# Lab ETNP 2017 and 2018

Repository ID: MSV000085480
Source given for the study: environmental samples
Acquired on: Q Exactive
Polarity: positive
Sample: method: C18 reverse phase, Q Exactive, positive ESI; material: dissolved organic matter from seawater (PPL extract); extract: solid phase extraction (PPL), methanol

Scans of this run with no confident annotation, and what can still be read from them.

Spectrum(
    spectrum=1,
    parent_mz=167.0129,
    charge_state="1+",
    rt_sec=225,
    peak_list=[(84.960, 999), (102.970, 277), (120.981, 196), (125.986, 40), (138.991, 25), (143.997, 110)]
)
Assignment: Likely inorganic or metal-containing ion.

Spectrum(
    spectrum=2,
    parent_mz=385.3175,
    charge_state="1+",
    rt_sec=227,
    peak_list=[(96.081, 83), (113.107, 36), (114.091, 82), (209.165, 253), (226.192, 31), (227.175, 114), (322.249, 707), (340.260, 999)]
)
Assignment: Mass differences fit C2H7N to 340.260. Tentative formulas, best first: C20H41N4O3+ 0.80. If right, neutral C20H40N4O3, [M+H]+. Under C20H41N4O3+: assigned ions: 340.260 C18H34N3O3+, 322.249 C18H32N3O2+, 227.175 C12H23N2O2+, 209.165 C12H21N2O+, 114.091 C6H12NO+, 96.081 C6H10N+. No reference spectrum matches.

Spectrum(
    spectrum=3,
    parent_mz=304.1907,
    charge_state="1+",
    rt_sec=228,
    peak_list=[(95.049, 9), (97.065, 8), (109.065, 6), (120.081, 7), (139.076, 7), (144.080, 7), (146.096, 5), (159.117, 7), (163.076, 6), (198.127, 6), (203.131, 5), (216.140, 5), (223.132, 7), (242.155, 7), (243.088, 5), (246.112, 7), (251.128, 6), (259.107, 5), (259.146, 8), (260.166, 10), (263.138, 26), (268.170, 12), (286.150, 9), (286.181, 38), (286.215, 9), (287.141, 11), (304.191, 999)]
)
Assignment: Tentative composition C18H26NO3+.
Fragment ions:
- m/z 95.049 C6H7O+
- m/z 97.065 C6H9O+
- m/z 109.065 C7H9O+
- m/z 120.081 C8H10N+
- m/z 139.076 C8H11O2+
- m/z 144.080 C10H10N+
- m/z 146.096 C10H12N+
- m/z 159.117 C12H15+
- m/z 163.076 C10H11O2+
- m/z 198.127 C14H16N+
- m/z 203.131 C13H17NO+•
- m/z 223.132 C13H19O3+ loss of C5H7N
- m/z 242.155 C16H20NO+ loss of C2H6O2
- m/z 246.112 C14H16NO3+ loss of C4H10
- m/z 268.170 C18H22NO+ loss of 2 H2O
- m/z 286.181 C18H24NO2+ loss of H2O
- m/z 304.191 C18H26NO3+ precursor

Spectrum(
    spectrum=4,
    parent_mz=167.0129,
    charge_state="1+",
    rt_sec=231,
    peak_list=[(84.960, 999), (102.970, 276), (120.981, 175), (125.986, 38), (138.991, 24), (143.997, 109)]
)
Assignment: Likely inorganic or metal-containing ion.

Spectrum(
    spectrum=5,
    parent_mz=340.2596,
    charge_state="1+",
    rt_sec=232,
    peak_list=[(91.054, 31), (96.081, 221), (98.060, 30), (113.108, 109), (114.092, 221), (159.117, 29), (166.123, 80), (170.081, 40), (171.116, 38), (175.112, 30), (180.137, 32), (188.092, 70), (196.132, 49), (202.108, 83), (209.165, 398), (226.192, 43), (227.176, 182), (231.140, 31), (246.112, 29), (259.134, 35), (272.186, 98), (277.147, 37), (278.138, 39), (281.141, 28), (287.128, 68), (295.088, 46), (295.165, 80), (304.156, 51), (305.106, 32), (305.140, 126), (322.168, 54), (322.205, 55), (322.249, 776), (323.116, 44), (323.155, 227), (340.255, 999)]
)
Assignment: Mass differences fit H2O to 322.249. Tentative formulas, best first: C18H34N3O3+ 0.91. If right, neutral C18H33N3O3, [M+H]+. Under C18H34N3O3+: peaks explained: 322.249 C18H32N3O2+, 227.176 C12H23N2O2+, 226.192 C12H24N3O+, 209.165 C12H21N2O+, 196.132 C11H18NO2+, 180.137 C11H18NO+, 171.116 C13H15+, 170.081 C8H12NO3+, 166.123 C10H16NO+, 114.092 C6H12NO+, 113.108 C6H13N2+, 96.081 C6H10N+. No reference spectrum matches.

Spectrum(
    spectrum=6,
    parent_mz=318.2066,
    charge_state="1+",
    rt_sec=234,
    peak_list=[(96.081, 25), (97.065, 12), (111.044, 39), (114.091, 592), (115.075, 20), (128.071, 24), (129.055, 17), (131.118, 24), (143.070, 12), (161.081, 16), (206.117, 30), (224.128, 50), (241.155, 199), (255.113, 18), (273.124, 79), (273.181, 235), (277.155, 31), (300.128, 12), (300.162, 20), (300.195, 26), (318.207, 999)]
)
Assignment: Tentative composition C19H28NO3+. A better scan would help confirm this.
Fragment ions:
- m/z 96.081 C6H10N+
- m/z 111.044 C6H7O2+
- m/z 114.091 C6H12NO+
- m/z 206.117 C12H16NO2+
- m/z 224.128 C12H18NO3+ loss of C7H10
- m/z 300.195 C19H26NO2+ loss of H2O
- m/z 318.207 C19H28NO3+ precursor

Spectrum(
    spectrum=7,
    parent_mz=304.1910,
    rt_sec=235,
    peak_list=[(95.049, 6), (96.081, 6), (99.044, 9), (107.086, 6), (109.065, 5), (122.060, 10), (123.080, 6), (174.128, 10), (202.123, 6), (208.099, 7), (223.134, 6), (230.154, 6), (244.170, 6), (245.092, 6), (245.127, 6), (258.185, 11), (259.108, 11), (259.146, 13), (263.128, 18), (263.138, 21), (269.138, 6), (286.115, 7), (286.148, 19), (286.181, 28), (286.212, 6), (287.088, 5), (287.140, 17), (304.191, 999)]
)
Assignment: Tentative composition C18H26NO3+.

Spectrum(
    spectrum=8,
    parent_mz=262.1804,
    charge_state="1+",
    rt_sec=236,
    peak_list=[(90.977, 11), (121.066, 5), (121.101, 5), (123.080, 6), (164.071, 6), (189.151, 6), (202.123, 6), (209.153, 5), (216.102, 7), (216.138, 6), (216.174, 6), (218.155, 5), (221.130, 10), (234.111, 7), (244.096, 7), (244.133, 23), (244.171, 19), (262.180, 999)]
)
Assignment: Tentative composition C16H24NO2+.
Fragment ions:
- m/z 121.066 C8H9O+
- m/z 121.101 C9H13+
- m/z 123.080 C8H11O+
- m/z 164.071 C9H10NO2+ loss of C7H14
- m/z 189.151 C13H19N+•
- m/z 202.123 C13H16NO+ loss of C3H8O
- m/z 209.153 C13H21O2+ loss of C3H3N
- m/z 216.138 C14H18NO+ loss of C2H6O
- m/z 216.174 C15H22N+ loss of CH2O2
- m/z 244.171 C16H22NO+ loss of H2O
- m/z 262.180 C16H24NO2+ precursor
Possible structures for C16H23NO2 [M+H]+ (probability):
- 0.12 CC1CC2=CC(=O)C3CCCN4CCCC23C4(O)C1
- 0.07 CCc1cc2c(c(C(O)C(C)C)c1)NC(=O)C2CC
- 0.04 CCCC(O)c1cc2c(c(C)c1C)NC(=O)C2CC
- 0.77 not listed
